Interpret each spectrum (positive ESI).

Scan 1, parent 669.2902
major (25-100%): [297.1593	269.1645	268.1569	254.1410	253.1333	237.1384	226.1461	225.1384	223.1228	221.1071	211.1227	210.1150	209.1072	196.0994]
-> Ion formula probably C37H41N4O8+. A better scan would help confirm this. Estimated probability 0.71. RT 878 s.
Annotated peaks: 196.0994 = C13H12N2+•; 209.1072 = C14H13N2+; 210.1150 = C14H14N2+•; 211.1227 = C14H15N2+; 221.1071 = C15H13N2+; 223.1228 = C15H15N2+; 225.1384 = C15H17N2+; 226.1461 = C15H18N2+•; 237.1384 = C16H17N2+; 253.1333 = C16H17N2O+; 254.1410 = C16H18N2O+•; 268.1569 = C17H20N2O+•; 269.1645 = C17H21N2O+; 297.1593 = C18H21N2O2+

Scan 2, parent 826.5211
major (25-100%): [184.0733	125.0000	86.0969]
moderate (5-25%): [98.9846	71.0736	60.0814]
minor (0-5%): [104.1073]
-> Small ions: 86.0969 C5H12N+, 60.0814 C3H10N+. RT 880 s.

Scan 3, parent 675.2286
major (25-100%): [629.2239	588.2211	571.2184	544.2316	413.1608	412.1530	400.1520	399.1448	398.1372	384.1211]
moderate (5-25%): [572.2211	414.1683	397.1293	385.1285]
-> Formula candidates: C33H39O15+ (score 0.89, explains 96%). The first would be C33H38O15 as [M+H]+. Assuming C33H39O15+: assigned ions: 629.2239 C32H37O13+, 571.2184 C30H35O11+, 413.1608 C23H25O7+, 399.1448 C22H23O7+, 397.1293 C22H21O7+, 385.1285 C21H21O7+. RT 881 s.

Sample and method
Organism or sample type: Arabidopsis thaliana
Acquired on: Q Exactive
Material: leaves
Setting: far-red enriched light
Treatment: wounding
Time: 6 h after wounding
Genotype: wild type (Col)
Method: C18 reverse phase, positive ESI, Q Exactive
Extract: methanol-water (1:1)
Data set: Athaliana WT mutant 0-6h positive mode
